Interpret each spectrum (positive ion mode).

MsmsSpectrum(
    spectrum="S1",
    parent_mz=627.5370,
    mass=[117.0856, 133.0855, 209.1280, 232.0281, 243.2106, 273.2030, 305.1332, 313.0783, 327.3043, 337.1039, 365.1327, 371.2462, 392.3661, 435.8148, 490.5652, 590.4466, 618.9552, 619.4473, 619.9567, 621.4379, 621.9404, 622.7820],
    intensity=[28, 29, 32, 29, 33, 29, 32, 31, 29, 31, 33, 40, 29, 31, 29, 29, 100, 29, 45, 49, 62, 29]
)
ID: Ion formula probably C41H71O4+. Retention 514 s.

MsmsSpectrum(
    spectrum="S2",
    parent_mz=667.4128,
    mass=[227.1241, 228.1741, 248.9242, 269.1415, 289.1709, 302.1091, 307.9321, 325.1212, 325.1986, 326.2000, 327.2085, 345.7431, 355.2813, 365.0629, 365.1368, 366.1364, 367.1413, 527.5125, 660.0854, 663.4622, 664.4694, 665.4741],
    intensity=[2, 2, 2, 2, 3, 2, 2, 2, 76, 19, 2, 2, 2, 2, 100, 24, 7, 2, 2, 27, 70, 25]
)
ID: Ion formula probably C38H60NaO8+. This ion alone may not settle the call. Confidence 0.70. Retention 403 s.

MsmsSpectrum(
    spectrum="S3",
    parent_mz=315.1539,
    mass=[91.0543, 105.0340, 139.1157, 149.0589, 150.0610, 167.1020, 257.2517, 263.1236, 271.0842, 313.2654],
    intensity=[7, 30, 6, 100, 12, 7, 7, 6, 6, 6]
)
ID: Ion formula probably C17H24NaO4+. Confidence 0.54. Retention 467 s.
Peak formulas, by exact mass: 167.1020: C8H16NaO2+ (C9H8O2 lost) | 149.0589: C9H9O2+ (C8H15NaO2 lost) | 105.0340: C7H5O+ | 91.0543: C7H7+
Chance of each structure for C17H24O4 [M+Na]+: 2-octanoyloxyethyl benzoate, CCCCCCCC(=O)OCCOC(=O)c1ccccc1, p=19% | 2-(2-ethylhexanoyloxy)ethyl benzoate, CCCCC(CC)C(=O)OCCOC(=O)c1ccccc1, p=5% | other, p=76%

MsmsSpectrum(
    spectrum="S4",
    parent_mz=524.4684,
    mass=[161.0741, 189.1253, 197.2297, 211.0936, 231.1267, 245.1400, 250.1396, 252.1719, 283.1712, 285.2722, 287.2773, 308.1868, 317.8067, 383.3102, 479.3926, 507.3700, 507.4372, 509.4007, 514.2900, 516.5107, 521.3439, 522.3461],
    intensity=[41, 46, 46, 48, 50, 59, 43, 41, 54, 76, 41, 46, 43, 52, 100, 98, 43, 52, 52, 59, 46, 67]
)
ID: Ion formula probably C32H62NO4+. Retention 468 s.

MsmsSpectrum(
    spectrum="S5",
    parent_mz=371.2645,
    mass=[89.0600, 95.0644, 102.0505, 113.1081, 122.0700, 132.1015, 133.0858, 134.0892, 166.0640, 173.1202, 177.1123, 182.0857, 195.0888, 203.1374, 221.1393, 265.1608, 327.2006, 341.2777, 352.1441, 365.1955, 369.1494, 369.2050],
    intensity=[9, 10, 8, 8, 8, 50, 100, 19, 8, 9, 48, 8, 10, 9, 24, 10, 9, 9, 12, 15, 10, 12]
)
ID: Ion formula probably C18H35N4O4+. This ion alone may not settle the call. Confidence 0.60. Retention 147 s.
Peak formulas, by exact mass: 327.2006: C15H27N4O4+ (C3H8 lost) | 203.1374: C9H19N2O3+ (C9H16N2O lost) | 166.0640: C12H8N+ | 132.1015: C6H14NO2+ | 122.0700: C6H8N3+ | 113.1081: C6H13N2+

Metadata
Sample origin: Homo sapiens
Instrument: maXis
Preparation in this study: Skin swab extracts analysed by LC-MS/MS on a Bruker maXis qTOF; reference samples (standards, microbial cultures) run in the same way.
Material: skin swab
Dataset: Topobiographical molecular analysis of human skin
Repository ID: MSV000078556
